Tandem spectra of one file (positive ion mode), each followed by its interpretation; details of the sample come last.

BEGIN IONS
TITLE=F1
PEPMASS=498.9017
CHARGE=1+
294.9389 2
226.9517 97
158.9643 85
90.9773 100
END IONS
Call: Likely salt cluster ion: C7H3O10F6Na6+. Estimated probability 0.96. Retention time: 13.0 min.

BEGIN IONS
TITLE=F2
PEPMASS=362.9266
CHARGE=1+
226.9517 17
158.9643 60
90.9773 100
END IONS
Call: Likely salt cluster ion: C5H5O10Na6+. Estimated probability 0.94. Retention time: 13.0 min.

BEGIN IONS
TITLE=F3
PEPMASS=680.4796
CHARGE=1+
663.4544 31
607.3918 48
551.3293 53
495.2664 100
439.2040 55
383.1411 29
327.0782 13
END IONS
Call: [M+NH4]+ of C42H63O4P, probably Tris(2,4-di-tert-butylphenyl)phosphate, CC(C)(C)c1ccc(OP(=O)(Oc2ccc(C(C)(C)C)cc2C(C)(C)C)Oc2ccc(C(C)(C)C)cc2C(C)(C)C)c(C(C)(C)C)c1. Estimated probability 0.84. Retention time: 13.0 min.
Fragment ions: 663.4544 C42H64O4P+ (loss of NH3); 607.3918 C38H56O4P+ (loss of C4H11N); 551.3293 C34H48O4P+; 495.2664 C30H40O4P+; 439.2040 C26H32O4P+; 383.1411 C22H24O4P+; 327.0782 C18H16O4P+
Possible structures for C42H63O4P [M+NH4]+ (probability): Tris(2,4-di-tert-butylphenyl)phosphate, CC(C)(C)c1ccc(OP(=O)(Oc2ccc(C(C)(C)C)cc2C(C)(C)C)Oc2ccc(C(C)(C)C)cc2C(C)(C)C)c(C(C)(C)C)c1, p=0.84; something else, p=0.16

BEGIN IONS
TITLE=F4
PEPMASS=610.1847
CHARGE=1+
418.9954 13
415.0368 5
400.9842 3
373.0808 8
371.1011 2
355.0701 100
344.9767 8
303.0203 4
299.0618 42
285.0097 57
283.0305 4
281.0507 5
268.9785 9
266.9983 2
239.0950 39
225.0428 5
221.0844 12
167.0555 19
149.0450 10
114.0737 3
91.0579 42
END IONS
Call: Likely siloxane background ion. Estimated probability 0.95. Retention time: 12.7 min.

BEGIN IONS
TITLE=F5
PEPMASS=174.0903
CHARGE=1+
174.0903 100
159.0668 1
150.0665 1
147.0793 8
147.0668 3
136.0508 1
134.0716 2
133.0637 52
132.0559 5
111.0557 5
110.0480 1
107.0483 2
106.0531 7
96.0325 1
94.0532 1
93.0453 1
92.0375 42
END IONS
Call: Losses from the precursor: HCN to 147.0793. Low-mass fragments fit 132.0559 C7H6N3+. Retention time: 12.7 min.

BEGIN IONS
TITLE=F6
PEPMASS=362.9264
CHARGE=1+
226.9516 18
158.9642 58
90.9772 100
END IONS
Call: Likely inorganic or metal-containing ion. Estimated probability 0.80. Retention time: 12.9 min.

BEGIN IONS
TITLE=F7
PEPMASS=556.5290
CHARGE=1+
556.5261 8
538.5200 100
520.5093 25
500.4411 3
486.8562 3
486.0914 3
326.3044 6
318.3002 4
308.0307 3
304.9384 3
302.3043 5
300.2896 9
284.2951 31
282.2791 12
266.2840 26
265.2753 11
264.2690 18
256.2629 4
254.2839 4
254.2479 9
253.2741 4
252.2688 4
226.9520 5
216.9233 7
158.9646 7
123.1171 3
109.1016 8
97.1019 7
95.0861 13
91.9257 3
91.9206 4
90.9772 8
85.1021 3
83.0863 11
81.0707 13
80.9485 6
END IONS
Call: Likely the lipid Cer 34:0;O3 (C34H69NO4, [M+H]+). Estimated probability 0.88. Retention time: 12.6 min.
Fragment ions: 556.5261 C34H70NO4+ precursor; 538.5200 C34H68NO3+ (loss of H2O); 520.5093 C34H66NO2+ (loss of 2 H2O); 300.2896 C18H38NO2+; 284.2951 C18H38NO+; 282.2791 C18H36NO+; 266.2840 C18H36N+; 264.2690 C18H34N+; 254.2479 C16H32NO+; 252.2688 C17H34N+; 109.1016 C8H13+; 97.1019 C7H13+; 95.0861 C7H11+; 83.0863 C6H11+; 81.0707 C6H9+

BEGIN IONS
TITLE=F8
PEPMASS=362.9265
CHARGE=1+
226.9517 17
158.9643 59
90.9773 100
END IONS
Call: Likely salt cluster ion: C5H5O10Na6+. Estimated probability 0.94. Retention time: 12.7 min.

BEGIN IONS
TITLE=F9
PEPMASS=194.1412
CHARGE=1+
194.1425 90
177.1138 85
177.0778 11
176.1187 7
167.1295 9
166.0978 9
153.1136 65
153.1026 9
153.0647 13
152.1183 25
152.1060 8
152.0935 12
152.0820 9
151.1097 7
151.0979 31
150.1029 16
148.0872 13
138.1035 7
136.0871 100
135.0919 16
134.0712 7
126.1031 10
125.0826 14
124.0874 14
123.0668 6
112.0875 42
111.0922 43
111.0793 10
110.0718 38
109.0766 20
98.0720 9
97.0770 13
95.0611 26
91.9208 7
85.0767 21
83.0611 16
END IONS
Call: Losses from the precursor: C3H6 to 152.0935. Low-mass fragments fit 167.1295 C8H15N4+, 153.1136 C7H13N4+, 153.1026 C8H13N2O+, 152.1183 C8H14N3+, 152.0935 C6H10N5+, 150.1029 C8H12N3+, 148.0872 C8H10N3+, 136.0871 C7H10N3+, 135.0919 C8H11N2+, 134.0712 C7H8N3+, 126.1031 C6H12N3+, 125.0826 C5H9N4+, 124.0874 C6H10N3+, 123.0668 C5H7N4+, 112.0875 C5H10N3+, 111.0922 C6H11N2+, 110.0718 C5H8N3+, 109.0766 C6H9N2+, 97.0770 C5H9N2+, 95.0611 C5H7N2+, 85.0767 C4H9N2+, 83.0611 C4H7N2+. Possible markers: 110.0718 (histidine immonium). Retention time: 12.7 min.

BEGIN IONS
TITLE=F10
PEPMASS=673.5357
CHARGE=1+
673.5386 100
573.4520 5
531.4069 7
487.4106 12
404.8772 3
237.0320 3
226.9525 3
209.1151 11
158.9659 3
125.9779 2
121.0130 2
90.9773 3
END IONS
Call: Tentative composition C40H74NaO6+. This ion alone may not settle the call. Retention time: 12.7 min.

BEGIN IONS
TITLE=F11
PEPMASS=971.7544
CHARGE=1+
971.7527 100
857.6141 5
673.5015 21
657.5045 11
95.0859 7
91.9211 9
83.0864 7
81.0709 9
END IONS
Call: Tentative composition C57H104NaO10+. Retention time: 13.0 min.
Fragment ions: 971.7527 C57H104NaO10+ precursor; 857.6141 C49H86NaO10+; 673.5015 C39H70NaO7+; 95.0859 C7H11+; 83.0864 C6H11+; 81.0709 C6H9+

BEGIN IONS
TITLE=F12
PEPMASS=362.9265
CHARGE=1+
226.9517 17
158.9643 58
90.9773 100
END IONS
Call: Likely salt cluster ion: C5H5O10Na6+. Estimated probability 0.94. Retention time: 12.8 min.

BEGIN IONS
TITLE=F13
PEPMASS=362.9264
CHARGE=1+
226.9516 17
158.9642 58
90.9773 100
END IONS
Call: Likely salt cluster ion: C5H5O10Na6+. Estimated probability 0.94. Retention time: 12.9 min.

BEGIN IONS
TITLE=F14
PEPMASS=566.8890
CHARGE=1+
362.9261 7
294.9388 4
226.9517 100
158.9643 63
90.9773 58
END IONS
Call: Likely inorganic or metal-containing ion. Estimated probability 0.80. Retention time: 12.8 min.

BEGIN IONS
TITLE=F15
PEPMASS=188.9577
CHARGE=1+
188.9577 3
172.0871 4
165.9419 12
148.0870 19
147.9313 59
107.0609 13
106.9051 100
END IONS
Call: Unassigned. Retention time: 12.7 min.

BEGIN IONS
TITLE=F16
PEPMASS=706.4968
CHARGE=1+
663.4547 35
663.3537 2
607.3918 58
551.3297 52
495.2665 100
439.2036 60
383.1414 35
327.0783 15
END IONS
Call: Candidate ion formulas, none certain: C44H69NO4P+, score 0.13. Retention time: 13.0 min.

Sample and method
Mass spectrometer: Q Exactive
Method: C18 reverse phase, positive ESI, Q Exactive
Run type: blank
Title: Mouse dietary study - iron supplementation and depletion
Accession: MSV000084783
